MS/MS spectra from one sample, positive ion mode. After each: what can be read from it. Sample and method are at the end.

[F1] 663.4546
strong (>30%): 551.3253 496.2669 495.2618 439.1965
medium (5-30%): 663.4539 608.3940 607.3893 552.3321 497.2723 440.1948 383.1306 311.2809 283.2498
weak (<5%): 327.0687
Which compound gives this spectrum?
The ion is C42H64O4P+. This scan alone may not settle the call. Observed at 7.1 min.

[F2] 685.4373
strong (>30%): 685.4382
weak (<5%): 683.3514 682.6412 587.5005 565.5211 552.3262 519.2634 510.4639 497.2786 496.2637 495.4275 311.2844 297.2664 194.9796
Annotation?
Best ion formula, uncertain: C37H67O7P2+. This scan alone may not settle the call. Observed at 7.2 min.

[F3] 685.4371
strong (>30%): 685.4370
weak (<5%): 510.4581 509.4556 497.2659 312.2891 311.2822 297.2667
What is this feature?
Best ion formula, uncertain: C37H67O7P2+. This scan alone may not settle the call. Observed at 7.2 min.

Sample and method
Species: Staphylococcus sp.
Acquired on: impact HD
Setting: human skin isolate
Medium: TSB
Extract: SPE HLB, 100% MeOH elution
Material: culture extract of skin isolate
Project: Human Skin Microbiome Isolates
Repository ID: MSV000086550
